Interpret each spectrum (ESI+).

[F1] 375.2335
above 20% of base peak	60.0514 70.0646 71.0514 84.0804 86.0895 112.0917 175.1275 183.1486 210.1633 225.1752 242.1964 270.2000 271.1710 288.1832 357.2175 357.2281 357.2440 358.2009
Low-mass fragments fit 84.0804 C5H10N+, 70.0646 C4H8N+. Often a marker: 84.0804 (lysine or pipecolate immonium), 70.0646 (proline immonium); isomers are possible. No confident formula. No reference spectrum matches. RT 347 s.

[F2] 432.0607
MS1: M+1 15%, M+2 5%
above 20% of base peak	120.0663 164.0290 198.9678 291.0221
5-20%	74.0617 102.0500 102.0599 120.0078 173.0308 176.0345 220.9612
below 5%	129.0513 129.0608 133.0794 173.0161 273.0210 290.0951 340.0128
Ranked ion formulas (unconfirmed): C15H19N3O8PS+ 0.10. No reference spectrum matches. RT 348 s.

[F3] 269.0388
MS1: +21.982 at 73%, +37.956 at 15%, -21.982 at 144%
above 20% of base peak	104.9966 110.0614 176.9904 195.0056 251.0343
Tentatively glycero-3-phospho-(1'-glycerol), O=P(O)(OCC(O)CO)OCC(O)CO (C6H15O8P, [M+Na]+). Another ion of the same compound would help confirm this. RT 349 s.
Peak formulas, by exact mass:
  m/z 176.9904 C3H7NaO5P+ (C3H8O3 lost)
  m/z 195.0056 C5H8O6P+ (CH7NaO2 lost)

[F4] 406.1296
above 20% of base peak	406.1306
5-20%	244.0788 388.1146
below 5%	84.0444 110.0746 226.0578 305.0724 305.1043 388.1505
Ion formula probably C14H25NNaO11+. RT 349 s.

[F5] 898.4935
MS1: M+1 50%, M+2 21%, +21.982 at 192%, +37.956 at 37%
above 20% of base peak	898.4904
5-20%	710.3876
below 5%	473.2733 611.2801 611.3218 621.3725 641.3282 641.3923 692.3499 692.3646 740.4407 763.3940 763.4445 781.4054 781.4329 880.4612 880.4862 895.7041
Neutral losses: H2O to 880.4862. No confident formula. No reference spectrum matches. RT 349 s.

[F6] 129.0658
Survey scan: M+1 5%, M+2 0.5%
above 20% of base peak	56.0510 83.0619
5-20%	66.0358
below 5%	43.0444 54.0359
Composition C5H9N2O2+; not identified further. A better scan would help confirm this. RT 349 s.

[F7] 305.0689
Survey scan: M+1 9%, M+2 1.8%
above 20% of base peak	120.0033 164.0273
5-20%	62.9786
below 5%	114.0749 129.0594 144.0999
Ranked ion formulas (unconfirmed): C13H13N4O3S+ 0.50. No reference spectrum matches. RT 349 s.

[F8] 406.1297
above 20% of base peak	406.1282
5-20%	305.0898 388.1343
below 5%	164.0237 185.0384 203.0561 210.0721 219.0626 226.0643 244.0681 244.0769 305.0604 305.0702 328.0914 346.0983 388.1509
Ion formula probably C14H25NNaO11+. A better scan would help confirm this. RT 349 s.

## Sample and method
Species: Homo sapiens
Mass spectrometer: ABI Sciex 6600 TripleTOF
Run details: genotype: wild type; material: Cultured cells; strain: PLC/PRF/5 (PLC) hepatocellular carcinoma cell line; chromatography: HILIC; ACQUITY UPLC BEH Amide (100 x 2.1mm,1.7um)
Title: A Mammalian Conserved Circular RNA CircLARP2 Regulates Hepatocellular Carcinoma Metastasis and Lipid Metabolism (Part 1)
